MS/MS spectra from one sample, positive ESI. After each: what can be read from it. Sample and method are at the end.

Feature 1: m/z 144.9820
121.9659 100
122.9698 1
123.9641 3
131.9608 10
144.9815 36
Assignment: Reads as inorganic or metal-containing ion. tR 10.0 min.

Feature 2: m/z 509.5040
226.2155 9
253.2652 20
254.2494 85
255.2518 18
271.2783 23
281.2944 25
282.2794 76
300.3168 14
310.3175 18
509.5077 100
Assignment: [M+H]+ of C32H64N2O2; probably N-[2-(tetradecanoylamino)ethyl]hexadecanamide, CCCCCCCCCCCCCCCC(=O)NCCNC(=O)CCCCCCCCCCCCC or a near isomer. Class: Fatty Acyls. tR 9.7 min.
Chance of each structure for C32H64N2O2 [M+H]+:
0.74 N-[2-(tetradecanoylamino)ethyl]hexadecanamide, CCCCCCCCCCCCCCCC(=O)NCCNC(=O)CCCCCCCCCCCCC
0.26 other
Peaks:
226.2155 C14H28NO+
253.2652 C16H33N2+
254.2494 C16H32NO+
281.2944 C18H37N2+
282.2794 C18H36NO+
509.5077 C32H65N2O2+ (precursor)

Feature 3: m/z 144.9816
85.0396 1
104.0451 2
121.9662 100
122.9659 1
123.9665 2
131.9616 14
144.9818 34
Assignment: Reads as inorganic or metal-containing ion. tR 9.7 min.

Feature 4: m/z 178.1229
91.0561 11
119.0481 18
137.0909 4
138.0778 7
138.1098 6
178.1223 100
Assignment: The ion is C11H16NO+. tR 9.8 min.

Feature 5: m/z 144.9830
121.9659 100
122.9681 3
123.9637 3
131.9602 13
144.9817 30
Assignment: Best ion formula, uncertain: C5H2N2NaS+. A better scan would help confirm this. Some main peaks are unassigned, so the spectrum may be mixed. tR 9.9 min.

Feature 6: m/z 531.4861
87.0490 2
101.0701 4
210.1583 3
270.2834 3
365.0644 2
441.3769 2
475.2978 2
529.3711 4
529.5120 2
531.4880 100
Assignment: Best ion formula, uncertain: C32H64N2NaO2+. Another ion of the same compound would help confirm this. tR 9.7 min.

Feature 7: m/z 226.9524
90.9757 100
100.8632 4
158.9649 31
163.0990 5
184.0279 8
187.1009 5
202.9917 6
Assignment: Likely salt cluster ion: C3H3O6Na4+. A better scan would help confirm this. tR 10.4 min.

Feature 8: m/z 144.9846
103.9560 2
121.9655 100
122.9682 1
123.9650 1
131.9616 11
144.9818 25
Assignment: Reads as inorganic or metal-containing ion. A better scan would help confirm this. tR 10.4 min.

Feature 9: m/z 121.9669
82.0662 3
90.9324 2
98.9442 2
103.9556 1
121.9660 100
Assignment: Reads as inorganic or metal-containing ion. tR 10.2 min.

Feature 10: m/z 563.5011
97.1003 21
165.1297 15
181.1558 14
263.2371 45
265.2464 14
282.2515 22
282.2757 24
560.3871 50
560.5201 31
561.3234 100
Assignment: The ion is C36H67O4+. A better scan would help confirm this. Some main peaks are unassigned, so the spectrum may be mixed. tR 10.3 min.

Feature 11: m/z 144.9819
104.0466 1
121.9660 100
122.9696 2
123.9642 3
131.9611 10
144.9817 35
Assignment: Reads as inorganic or metal-containing ion. tR 9.8 min.

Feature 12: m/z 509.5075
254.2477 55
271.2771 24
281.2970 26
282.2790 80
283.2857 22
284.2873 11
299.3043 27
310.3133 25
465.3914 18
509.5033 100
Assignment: Best ion formula, uncertain: C32H65N2O2+. A better scan would help confirm this. tR 9.7 min.
Chance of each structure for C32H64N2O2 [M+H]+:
0.11 N-[2-(tetradecanoylamino)ethyl]hexadecanamide, CCCCCCCCCCCCCCCC(=O)NCCNC(=O)CCCCCCCCCCCCC
0.03 N-[4-(tetradecanoylamino)butyl]tetradecanamide, CCCCCCCCCCCCCC(=O)NCCCCNC(=O)CCCCCCCCCCCCC
0.86 other
Peaks:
254.2477 C16H32NO+
282.2790 C18H36NO+
299.3043 C18H39N2O+
509.5033 C32H65N2O2+ (precursor)

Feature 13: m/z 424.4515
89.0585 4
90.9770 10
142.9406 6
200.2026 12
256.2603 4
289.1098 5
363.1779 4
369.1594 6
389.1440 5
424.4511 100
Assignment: Best ion formula, uncertain: C28H58NO+. A better scan would help confirm this. tR 9.9 min.

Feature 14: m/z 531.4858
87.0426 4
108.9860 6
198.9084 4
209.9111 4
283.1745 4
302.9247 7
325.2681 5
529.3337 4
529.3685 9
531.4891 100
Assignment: Best ion formula, uncertain: C32H64N2NaO2+. Another ion of the same compound would help confirm this. tR 9.7 min.

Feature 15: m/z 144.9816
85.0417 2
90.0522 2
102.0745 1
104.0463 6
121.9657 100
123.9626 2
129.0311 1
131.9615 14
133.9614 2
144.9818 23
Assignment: Reads as inorganic or metal-containing ion. tR 9.3 min.

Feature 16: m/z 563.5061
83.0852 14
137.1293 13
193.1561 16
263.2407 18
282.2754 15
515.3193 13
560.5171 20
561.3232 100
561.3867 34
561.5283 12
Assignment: The ion is C36H67O4+. A better scan would help confirm this. Some main peaks are unassigned, so the spectrum may be mixed. tR 10.3 min.

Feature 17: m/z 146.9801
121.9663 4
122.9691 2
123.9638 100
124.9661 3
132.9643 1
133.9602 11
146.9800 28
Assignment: Reads as inorganic or metal-containing ion. tR 10.2 min.

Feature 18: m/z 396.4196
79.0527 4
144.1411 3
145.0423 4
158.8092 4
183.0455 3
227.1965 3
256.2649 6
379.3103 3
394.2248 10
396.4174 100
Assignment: Best ion formula, uncertain: C26H54NO+. A better scan would help confirm this. tR 9.4 min.

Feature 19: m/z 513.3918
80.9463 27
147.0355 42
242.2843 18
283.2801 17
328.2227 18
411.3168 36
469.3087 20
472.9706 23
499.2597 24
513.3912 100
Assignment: Best ion formula, uncertain: C33H53O4+. A better scan would help confirm this. Some main peaks are unassigned, so the spectrum may be mixed. tR 10.1 min.

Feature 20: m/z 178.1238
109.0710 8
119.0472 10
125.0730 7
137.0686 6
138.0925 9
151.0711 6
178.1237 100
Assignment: The ion is C11H16NO+. A better scan would help confirm this. tR 9.5 min.

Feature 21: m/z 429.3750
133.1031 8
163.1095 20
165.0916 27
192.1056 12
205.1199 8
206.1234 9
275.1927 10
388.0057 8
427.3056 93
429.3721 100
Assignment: The ion is C29H49O2+. A better scan would help confirm this. tR 9.7 min.

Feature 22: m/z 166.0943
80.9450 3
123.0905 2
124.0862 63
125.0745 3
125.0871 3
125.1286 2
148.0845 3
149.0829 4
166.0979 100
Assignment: Best ion formula, uncertain: C10H13O2+. The selected precursor is its M+1 isotope peak. tR 10.0 min.

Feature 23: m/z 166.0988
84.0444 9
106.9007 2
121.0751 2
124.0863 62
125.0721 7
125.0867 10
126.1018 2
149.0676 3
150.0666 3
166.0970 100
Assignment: Ion C8H12N3O+, likely [M+H]+ of C8H11N3O; structure open. tR 9.4 min.
Chance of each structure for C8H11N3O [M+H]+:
0.09 N-(2,5-dimethylpyrimidin-4-yl)acetamide, CC(=O)Nc1nc(C)ncc1C (in silico)
0.04 CC(=O)Nc1cnc(C)nc1C (in silico)
0.04 CC(=O)Nc1nc(C)cnc1C (in silico)
0.83 other
Peaks:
84.0444 C4H6NO+
124.0863 C6H10N3+
150.0666 C7H8N3O+
166.0970 C8H12N3O+ (precursor)

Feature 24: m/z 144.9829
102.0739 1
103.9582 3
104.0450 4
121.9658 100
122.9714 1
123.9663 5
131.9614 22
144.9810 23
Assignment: Reads as inorganic or metal-containing ion. tR 9.3 min.

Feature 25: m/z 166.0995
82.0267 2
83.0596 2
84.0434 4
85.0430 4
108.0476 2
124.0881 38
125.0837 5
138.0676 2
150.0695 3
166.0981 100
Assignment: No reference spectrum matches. No formula scored well. Losses from the precursor: C2H2O to 124.0881. tR 9.4 min.

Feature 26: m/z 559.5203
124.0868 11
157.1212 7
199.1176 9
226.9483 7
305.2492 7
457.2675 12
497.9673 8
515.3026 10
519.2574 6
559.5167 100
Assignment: Best ion formula, uncertain: C34H68N2NaO2+. Another ion of the same compound would help confirm this. tR 10.4 min.

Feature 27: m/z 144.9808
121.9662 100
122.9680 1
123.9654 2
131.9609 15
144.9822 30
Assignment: Reads as inorganic or metal-containing ion. tR 10.1 min.

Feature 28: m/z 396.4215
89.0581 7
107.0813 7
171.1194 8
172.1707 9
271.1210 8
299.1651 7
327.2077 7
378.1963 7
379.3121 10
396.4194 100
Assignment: Best ion formula, uncertain: C26H54NO+. A better scan would help confirm this. tR 9.4 min.

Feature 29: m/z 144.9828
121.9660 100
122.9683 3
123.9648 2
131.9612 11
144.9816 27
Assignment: Reads as inorganic or metal-containing ion. tR 10.4 min.

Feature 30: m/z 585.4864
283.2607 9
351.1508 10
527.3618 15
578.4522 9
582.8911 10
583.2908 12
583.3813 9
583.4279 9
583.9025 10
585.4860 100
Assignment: Best ion formula, uncertain: C38H65O4+. A better scan would help confirm this. tR 10.3 min.

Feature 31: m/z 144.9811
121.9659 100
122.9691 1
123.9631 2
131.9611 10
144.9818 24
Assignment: Reads as inorganic or metal-containing ion. tR 10.4 min.

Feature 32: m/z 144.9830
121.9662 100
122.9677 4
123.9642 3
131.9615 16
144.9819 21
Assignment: Best ion formula, uncertain: C5H2N2NaS+. A better scan would help confirm this. Some main peaks are unassigned, so the spectrum may be mixed. tR 9.9 min.

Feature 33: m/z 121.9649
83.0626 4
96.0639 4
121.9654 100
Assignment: Reads as inorganic or metal-containing ion. A better scan would help confirm this. tR 9.6 min.

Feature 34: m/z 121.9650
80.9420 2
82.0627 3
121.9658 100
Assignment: Reads as inorganic or metal-containing ion. A better scan would help confirm this. tR 10.2 min.

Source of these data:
Organism: Homo sapiens
Instrument: maXis impact HD
Method: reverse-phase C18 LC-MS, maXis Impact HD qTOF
Material: stool (fecal swab)
Extract: 90% ethanol-water
Title: American Gut Phase 1 - Metabolomics
Tags: human, stool, fecal, metabolome
MassIVE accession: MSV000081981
